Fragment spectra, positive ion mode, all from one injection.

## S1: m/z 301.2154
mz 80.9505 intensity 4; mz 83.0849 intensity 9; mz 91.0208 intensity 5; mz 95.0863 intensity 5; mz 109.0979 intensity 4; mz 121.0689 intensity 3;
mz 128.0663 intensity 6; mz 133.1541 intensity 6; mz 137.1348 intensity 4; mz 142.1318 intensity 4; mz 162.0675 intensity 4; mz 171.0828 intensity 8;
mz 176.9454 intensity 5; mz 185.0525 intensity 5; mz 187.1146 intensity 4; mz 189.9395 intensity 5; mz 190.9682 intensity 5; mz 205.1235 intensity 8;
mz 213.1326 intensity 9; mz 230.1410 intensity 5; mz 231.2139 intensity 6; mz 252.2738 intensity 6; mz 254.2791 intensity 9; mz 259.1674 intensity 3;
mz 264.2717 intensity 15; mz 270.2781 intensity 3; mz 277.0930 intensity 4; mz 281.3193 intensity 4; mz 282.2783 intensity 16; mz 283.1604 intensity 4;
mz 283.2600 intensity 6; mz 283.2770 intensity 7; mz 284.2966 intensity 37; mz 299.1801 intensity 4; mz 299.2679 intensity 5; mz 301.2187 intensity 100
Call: Fragments with one fitting formula: 95.0863 C7H11+, 83.0849 C6H11+. Elutes at 348 s.

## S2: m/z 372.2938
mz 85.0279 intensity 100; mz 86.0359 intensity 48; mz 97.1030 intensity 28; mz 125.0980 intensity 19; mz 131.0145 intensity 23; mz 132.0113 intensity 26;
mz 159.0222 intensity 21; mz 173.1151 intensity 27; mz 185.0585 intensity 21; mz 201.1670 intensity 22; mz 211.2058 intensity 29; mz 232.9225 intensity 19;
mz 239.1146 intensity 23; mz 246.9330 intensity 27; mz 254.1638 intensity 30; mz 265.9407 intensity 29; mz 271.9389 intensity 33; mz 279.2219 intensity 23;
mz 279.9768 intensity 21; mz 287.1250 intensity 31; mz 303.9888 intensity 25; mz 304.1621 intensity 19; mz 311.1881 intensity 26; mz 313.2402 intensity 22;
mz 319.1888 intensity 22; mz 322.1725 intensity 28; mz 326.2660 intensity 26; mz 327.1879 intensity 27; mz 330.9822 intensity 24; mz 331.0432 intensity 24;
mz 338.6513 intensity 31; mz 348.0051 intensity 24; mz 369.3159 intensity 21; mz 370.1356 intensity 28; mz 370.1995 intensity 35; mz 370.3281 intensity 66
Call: Fragments with one fitting formula: 85.0279 C4H5O2+. Elutes at 350 s.

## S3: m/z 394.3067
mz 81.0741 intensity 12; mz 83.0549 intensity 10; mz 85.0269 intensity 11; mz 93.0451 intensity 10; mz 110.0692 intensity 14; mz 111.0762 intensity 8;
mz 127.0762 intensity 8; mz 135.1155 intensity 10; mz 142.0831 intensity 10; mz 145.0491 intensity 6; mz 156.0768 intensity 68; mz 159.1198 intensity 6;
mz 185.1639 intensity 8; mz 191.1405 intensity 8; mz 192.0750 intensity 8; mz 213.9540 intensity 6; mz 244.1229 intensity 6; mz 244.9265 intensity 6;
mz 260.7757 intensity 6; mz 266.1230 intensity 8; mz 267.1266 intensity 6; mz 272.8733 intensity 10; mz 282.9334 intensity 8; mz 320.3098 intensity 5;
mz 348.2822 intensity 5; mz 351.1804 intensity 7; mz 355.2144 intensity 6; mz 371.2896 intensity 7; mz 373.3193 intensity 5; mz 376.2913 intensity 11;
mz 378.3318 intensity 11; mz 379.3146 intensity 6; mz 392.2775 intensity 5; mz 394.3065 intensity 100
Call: Likely formula C22H39N3O3 ([M+H]+, ion C22H40N3O3+). Elutes at 355 s.

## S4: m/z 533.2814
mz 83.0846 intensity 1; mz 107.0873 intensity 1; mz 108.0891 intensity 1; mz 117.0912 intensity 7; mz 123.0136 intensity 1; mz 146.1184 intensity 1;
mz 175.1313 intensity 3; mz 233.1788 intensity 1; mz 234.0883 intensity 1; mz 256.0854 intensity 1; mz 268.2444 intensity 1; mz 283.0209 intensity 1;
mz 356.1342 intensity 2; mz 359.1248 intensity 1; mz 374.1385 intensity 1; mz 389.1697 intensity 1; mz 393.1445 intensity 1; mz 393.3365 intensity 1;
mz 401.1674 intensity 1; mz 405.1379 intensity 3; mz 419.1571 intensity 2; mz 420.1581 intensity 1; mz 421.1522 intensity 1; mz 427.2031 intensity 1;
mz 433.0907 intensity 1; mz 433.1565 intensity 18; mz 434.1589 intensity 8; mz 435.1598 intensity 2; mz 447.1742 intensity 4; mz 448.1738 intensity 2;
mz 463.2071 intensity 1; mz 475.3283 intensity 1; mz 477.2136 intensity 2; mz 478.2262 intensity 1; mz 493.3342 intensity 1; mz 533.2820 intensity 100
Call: [M+H]+ of C35H36N2O3; a weak lead is 2-Anilino-3-methyl-6-(dibutylamino)fluoran, CCCCN(CCCC)c1ccc2c(c1)Oc1cc(C)c(Nc3ccccc3)cc1C21OC(=O)c2ccccc21 or something close to it. Class: Benzopyrans. This scan alone may not settle the call. Elutes at 411 s.
Peaks:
- 83.0846 C6H11+
- 117.0912 C6H13O2+
- 146.1184 C7H16NO2+
- 401.1674 C28H21N2O+
- 405.1379 C27H19NO3+•
- 420.1581 C28H22NO3+
- 421.1522 C27H21N2O3+
- 433.1565 C28H21N2O3+
- 533.2820 C35H37N2O3+ precursor
Possible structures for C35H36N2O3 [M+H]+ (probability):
- 2-Anilino-3-methyl-6-(dibutylamino)fluoran, CCCCN(CCCC)c1ccc2c(c1)Oc1cc(C)c(Nc3ccccc3)cc1C21OC(=O)c2ccccc21, p=0.47
- CCCCN(CCCC)c1ccc2c(c1)Oc1cc(Nc3ccccc3)c(C)cc1C21OC(=O)c2ccccc21, p=0.04
- CCCCN(CCCC)c1ccc2c(c1)C1(OC(=O)c3ccccc31)c1cc(Nc3ccccc3)c(C)cc1O2, p=0.03
- none of these, p=0.46

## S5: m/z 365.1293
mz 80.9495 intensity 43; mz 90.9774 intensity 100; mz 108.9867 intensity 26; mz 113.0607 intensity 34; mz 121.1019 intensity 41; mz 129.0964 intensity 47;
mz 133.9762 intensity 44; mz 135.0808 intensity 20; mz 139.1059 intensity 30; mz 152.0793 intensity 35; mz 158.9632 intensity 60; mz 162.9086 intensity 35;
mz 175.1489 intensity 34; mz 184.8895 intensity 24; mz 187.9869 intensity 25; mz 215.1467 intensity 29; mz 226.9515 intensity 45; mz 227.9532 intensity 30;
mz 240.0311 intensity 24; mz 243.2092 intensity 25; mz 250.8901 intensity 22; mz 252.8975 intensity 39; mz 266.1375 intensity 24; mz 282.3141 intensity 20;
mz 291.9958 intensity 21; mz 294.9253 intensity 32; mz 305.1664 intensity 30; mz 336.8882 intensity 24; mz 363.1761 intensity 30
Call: Fragments with one fitting formula: 121.1019 C9H13+, 113.0607 C6H9O2+. Elutes at 535 s.

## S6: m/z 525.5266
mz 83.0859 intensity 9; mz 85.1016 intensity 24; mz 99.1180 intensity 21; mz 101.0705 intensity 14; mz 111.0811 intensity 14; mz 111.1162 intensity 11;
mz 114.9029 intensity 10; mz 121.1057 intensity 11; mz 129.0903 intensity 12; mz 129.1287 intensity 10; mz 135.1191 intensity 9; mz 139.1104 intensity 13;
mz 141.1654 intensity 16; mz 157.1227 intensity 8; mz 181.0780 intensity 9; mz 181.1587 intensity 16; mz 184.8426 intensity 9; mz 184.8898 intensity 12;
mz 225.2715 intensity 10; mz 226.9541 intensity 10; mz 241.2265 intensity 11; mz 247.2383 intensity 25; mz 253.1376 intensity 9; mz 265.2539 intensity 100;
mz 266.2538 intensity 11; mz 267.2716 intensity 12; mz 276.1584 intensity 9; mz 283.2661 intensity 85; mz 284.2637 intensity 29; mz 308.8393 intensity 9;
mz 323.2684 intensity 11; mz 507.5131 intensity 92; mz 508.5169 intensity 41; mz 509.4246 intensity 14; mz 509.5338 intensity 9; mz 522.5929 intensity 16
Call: Ion formula probably C34H69O3+. Elutes at 540 s.

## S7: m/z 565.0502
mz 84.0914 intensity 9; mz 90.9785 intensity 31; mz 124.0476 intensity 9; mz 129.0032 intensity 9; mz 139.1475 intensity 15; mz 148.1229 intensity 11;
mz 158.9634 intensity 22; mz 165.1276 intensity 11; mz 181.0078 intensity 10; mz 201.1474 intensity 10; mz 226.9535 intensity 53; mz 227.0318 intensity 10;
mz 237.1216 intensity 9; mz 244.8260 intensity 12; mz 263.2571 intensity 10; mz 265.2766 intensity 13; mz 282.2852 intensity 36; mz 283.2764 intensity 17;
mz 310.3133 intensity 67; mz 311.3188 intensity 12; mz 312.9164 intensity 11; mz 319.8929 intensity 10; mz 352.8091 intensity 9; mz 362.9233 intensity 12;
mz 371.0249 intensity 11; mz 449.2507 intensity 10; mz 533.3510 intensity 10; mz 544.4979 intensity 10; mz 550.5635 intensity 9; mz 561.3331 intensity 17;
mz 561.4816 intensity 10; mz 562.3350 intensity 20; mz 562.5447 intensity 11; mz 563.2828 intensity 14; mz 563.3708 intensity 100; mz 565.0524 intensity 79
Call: Fragments with one fitting formula: 139.1475 C10H19+. Elutes at 558 s.

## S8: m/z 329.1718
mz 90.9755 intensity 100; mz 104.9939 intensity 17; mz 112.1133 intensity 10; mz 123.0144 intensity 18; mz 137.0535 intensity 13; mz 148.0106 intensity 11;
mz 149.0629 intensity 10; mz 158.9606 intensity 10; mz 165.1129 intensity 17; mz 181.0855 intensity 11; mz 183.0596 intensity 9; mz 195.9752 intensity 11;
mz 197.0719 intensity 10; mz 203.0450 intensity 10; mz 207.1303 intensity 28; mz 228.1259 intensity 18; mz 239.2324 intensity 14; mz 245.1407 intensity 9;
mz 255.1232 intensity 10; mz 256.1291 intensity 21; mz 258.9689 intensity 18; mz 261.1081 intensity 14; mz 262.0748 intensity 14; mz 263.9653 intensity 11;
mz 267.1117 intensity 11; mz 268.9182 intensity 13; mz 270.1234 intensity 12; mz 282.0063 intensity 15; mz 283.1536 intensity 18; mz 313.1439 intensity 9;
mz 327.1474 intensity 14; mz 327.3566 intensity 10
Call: Precursor loses C5H8 to 261.1081. Fragments with one fitting formula: 112.1133 C7H14N+. Elutes at 617 s.

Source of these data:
Organism: Homo sapiens
Mass spectrometer: impact
Extract: ethanol-water (9:1)
Material: feces
Method: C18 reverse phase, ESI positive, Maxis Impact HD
Time: day 6
Clinical group: healthy
Project: Malawi Legume Study
Keywords: Stool, metabolomics
